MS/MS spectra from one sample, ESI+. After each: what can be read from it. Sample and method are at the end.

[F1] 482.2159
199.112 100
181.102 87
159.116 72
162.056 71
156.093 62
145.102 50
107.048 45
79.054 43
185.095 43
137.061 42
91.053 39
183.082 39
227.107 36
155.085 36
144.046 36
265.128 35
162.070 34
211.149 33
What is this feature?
C27H32NO7+; most likely C27H31NO7 as [M+H]+. No structure assigned. A better scan would help confirm this. Estimated probability 0.83. RT 5.6 min.
Annotated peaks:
  265.128 C11H21O7+
  227.107 C15H15O2+
  199.112 C14H15O+
  185.095 C13H13O+
  159.116 C12H15+
  156.093 C12H12+•
  155.085 C12H11+
  145.102 C11H13+
  137.061 C8H9O2+
  107.048 C7H7O+
  91.053 C7H7+
  79.054 C6H7+

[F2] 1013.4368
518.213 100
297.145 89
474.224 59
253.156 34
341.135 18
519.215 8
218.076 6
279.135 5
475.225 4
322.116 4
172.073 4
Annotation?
Best ion formula, uncertain: C56H66N2NaO14+. Estimated probability 0.77. RT 5.7 min.
Annotated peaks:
  172.073 C9H11NNaO+

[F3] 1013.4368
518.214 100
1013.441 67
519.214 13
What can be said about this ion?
Best ion formula, uncertain: C56H66N2NaO14+. A better scan would help confirm this. Estimated probability 0.75. RT 5.7 min.

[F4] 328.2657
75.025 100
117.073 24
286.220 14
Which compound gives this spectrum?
Losses from the precursor: C3H6 to 286.220. Candidate ion formulas, none certain: C19H38NOS+, score 0.33. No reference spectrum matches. RT 5.6 min.

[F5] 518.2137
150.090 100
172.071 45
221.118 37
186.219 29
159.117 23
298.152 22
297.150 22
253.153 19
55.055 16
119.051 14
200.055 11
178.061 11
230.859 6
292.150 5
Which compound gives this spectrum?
Best ion formula, uncertain: C28H33NNaO7+. A better scan would help confirm this. Estimated probability 0.71. RT 5.6 min.
Annotated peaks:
  298.152 C17H23NaO3+•
  292.150 C14H23NNaO4+
  221.118 C13H17O3+
  200.055 C8H10NO5+
  178.061 C11H9NNa+
  159.117 C12H15+
  150.090 C9H12NO+
  55.055 C4H7+

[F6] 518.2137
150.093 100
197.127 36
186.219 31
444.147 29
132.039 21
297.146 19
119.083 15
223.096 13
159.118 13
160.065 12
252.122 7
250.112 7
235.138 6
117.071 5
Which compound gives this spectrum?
Best ion formula, uncertain: C28H33NNaO7+. A better scan would help confirm this. Some main peaks are unassigned, so the spectrum may be mixed. RT 5.7 min.

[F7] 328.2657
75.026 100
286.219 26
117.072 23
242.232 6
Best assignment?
Losses from the precursor: C3H6 to 286.219. Candidate ion formulas, none certain: C19H38NOS+, score 0.28. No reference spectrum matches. RT 5.7 min.

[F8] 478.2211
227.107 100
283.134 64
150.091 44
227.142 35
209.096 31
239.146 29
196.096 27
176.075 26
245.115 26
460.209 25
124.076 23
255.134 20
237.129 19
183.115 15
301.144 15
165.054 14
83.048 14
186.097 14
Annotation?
Best ion formula, uncertain: C28H32NO6+. Estimated probability 0.80. RT 5.7 min.
Annotated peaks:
  460.209 C28H30NO5+ (H2O lost)
  301.144 C18H21O4+
  283.134 C18H19O3+
  245.115 C15H17O3+
  227.142 C16H19O+
  227.107 C15H15O2+
  209.096 C15H13O+
  196.096 C10H14NO3+
  165.054 C9H9O3+
  150.091 C9H12NO+
  124.076 C7H10NO+
  83.048 C5H7O+

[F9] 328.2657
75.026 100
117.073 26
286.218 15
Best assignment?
Losses from the precursor: C3H6 to 286.218. Candidate ion formulas, none certain: C19H38NOS+, score 0.28. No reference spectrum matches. RT 5.6 min.

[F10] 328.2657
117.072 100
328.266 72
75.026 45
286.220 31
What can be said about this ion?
Losses from the precursor: C3H6 to 286.220. Candidate ion formulas, none certain: C19H38NOS+, score 0.32. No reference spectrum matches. RT 5.6 min.

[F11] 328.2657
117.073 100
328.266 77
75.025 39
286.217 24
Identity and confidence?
Candidate ion formulas, none certain: C19H38NOS+, score 0.24. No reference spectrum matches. RT 5.7 min.

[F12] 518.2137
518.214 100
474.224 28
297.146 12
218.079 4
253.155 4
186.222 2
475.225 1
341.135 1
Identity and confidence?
C28H33NNaO7+; most likely C28H33NO7 as [M+Na]+. No structure assigned. Estimated probability 0.72. RT 5.6 min.
Annotated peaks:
  518.214 C28H33NNaO7+ precursor
  474.224 C27H33NNaO5+ (CO2 lost)
  341.135 C18H22NaO5+
  297.146 C17H22NaO3+
  253.155 C16H22NaO+
  218.079 C10H13NNaO3+

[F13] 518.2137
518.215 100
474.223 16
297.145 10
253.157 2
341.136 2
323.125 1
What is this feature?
C28H33NNaO7+; most likely C28H33NO7 as [M+Na]+. No structure assigned. Estimated probability 0.72. RT 5.7 min.
Annotated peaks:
  518.215 C28H33NNaO7+ precursor
  474.223 C27H33NNaO5+ (CO2 lost)
  323.125 C18H20NaO4+
  297.145 C17H22NaO3+

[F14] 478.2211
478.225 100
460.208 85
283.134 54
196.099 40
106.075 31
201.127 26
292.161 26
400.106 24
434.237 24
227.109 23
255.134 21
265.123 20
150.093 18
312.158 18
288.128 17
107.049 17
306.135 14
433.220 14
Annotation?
Best ion formula, uncertain: C28H32NO6+. A better scan would help confirm this. RT 5.7 min.

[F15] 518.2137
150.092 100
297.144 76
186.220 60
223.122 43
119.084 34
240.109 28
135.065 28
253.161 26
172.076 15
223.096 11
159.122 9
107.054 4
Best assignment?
Best ion formula, uncertain: C28H33NNaO7+. A better scan would help confirm this. Estimated probability 0.71. RT 5.7 min.
Annotated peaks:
  297.144 C17H22NaO3+
  240.109 C8H18NO7+
  223.096 C12H15O4+
  172.076 C11H10NO+
  150.092 C9H12NO+
  135.065 C5H11O4+

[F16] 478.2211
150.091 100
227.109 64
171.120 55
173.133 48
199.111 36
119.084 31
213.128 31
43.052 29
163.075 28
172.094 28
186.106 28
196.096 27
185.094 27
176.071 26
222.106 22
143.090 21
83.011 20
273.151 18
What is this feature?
Best ion formula, uncertain: C28H32NO6+. A better scan would help confirm this. RT 5.7 min.

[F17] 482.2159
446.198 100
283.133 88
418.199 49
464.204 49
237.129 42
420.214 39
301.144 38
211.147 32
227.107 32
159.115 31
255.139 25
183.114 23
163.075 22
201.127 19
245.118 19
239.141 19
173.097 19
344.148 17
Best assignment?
C27H32NO7+; most likely C27H31NO7 as [M+H]+. No structure assigned. Estimated probability 0.86. RT 5.6 min.
Annotated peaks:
  464.204 C27H30NO6+ (H2O lost)
  446.198 C27H28NO5+ (2 H2O lost)
  420.214 C26H30NO4+ (CH2O3 lost)
  418.199 C26H28NO4+ (CH2O2 + H2O lost)
  344.148 C19H22NO5+
  301.144 C18H21O4+
  283.133 C18H19O3+
  255.139 C17H19O2+
  245.118 C15H17O3+
  239.141 C17H19O+
  227.107 C15H15O2+
  211.147 C16H19+
  201.127 C14H17O+
  163.075 C10H11O2+
Ranked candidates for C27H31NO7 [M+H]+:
  CC(C=CC(=O)C(C)C(=O)NC(Cc1ccc(O)cc1)C(=O)O)=CC=CC(C)=CC(C)=CC(=O)O (in silico) 10%
  not listed 90%

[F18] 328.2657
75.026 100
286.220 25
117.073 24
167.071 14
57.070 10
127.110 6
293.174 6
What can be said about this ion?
Losses from the precursor: C3H6 to 286.220. Small ions: 57.070 C4H9+. Candidate ion formulas, none certain: C19H38NOS+, score 0.21. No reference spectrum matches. RT 5.7 min.

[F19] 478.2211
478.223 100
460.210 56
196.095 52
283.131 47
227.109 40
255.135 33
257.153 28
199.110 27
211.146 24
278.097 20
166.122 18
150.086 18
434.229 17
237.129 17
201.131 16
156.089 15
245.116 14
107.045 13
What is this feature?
Losses from the precursor: H2O to 460.210. Candidate ion formulas, none certain: C20H36N3O8S+, score 0.37. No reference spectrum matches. RT 5.7 min.

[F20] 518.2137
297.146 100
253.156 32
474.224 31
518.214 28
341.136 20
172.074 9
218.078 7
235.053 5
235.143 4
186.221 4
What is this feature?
Best ion formula, uncertain: C28H33NNaO7+. Estimated probability 0.62. RT 5.6 min.
Annotated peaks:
  518.214 C28H33NNaO7+ precursor
  474.224 C27H33NNaO5+ (CO2 lost)
  297.146 C17H22NaO3+
  253.156 C16H22NaO+
  218.078 C10H13NNaO3+
  172.074 C11H10NO+

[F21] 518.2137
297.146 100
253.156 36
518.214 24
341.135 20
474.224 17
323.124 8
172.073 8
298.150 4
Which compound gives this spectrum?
Best ion formula, uncertain: C28H33NNaO7+. Estimated probability 0.62. RT 5.7 min.
Annotated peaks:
  518.214 C28H33NNaO7+ precursor
  474.224 C27H33NNaO5+ (CO2 lost)
  341.135 C18H22NaO5+
  323.124 C18H20NaO4+
  297.146 C17H22NaO3+
  253.156 C16H22NaO+
  172.073 C9H11NNaO+

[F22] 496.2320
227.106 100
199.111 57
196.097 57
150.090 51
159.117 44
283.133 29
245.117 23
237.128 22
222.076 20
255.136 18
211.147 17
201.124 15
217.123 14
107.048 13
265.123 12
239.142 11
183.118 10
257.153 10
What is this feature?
Best ion formula, uncertain: C28H34NO7+. Estimated probability 0.76. RT 5.6 min.
Annotated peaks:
  283.133 C18H19O3+
  265.123 C18H17O2+
  257.153 C17H21O2+
  255.136 C17H19O2+
  245.117 C15H17O3+
  239.142 C17H19O+
  237.128 C17H17O+
  227.106 C15H15O2+
  222.076 C11H12NO4+
  217.123 C14H17O2+
  211.147 C16H19+
  199.111 C14H15O+
  196.097 C10H14NO3+
  183.118 C14H15+
  159.117 C12H15+
  150.090 C9H12NO+
  107.048 C7H7O+

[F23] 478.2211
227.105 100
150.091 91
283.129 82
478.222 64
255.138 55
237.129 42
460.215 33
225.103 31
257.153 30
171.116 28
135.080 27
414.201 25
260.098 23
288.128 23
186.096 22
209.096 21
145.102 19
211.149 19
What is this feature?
Best ion formula, uncertain: C28H32NO6+. Estimated probability 0.57. RT 5.7 min.
Annotated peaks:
  478.222 C28H32NO6+ precursor
  414.201 C24H30O6+•
  257.153 C17H21O2+
  255.138 C17H19O2+
  227.105 C15H15O2+
  211.149 C16H19+
  209.096 C15H13O+
  171.116 C13H15+
  150.091 C9H12NO+
  145.102 C11H13+
  135.080 C9H11O+

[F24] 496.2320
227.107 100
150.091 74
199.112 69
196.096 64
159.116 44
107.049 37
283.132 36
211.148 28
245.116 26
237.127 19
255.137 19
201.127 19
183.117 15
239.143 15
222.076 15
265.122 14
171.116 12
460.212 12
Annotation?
Best ion formula, uncertain: C28H34NO7+. Estimated probability 0.76. RT 5.7 min.
Annotated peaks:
  460.212 C28H30NO5+ (2 H2O lost)
  283.132 C18H19O3+
  265.122 C18H17O2+
  255.137 C17H19O2+
  245.116 C15H17O3+
  239.143 C17H19O+
  237.127 C17H17O+
  227.107 C15H15O2+
  222.076 C11H12NO4+
  211.148 C16H19+
  201.127 C14H17O+
  199.112 C14H15O+
  196.096 C10H14NO3+
  183.117 C14H15+
  171.116 C13H15+
  159.116 C12H15+
  150.091 C9H12NO+
  107.049 C7H7O+

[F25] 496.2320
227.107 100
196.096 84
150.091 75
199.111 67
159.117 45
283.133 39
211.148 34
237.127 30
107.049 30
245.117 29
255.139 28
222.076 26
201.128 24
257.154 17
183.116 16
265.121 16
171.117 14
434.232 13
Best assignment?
Best ion formula, uncertain: C28H34NO7+. Estimated probability 0.76. RT 5.7 min.
Annotated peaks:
  434.232 C27H32NO4+ (CH2O3 lost)
  283.133 C18H19O3+
  265.121 C18H17O2+
  257.154 C17H21O2+
  255.139 C17H19O2+
  245.117 C15H17O3+
  237.127 C17H17O+
  227.107 C15H15O2+
  222.076 C11H12NO4+
  211.148 C16H19+
  201.128 C14H17O+
  199.111 C14H15O+
  196.096 C10H14NO3+
  183.116 C14H15+
  171.117 C13H15+
  159.117 C12H15+
  150.091 C9H12NO+
  107.049 C7H7O+

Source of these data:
Organism: Penicillium atrosanguineum
Mass spectrometer: 6545 Q-TOF LC/MS
Preparation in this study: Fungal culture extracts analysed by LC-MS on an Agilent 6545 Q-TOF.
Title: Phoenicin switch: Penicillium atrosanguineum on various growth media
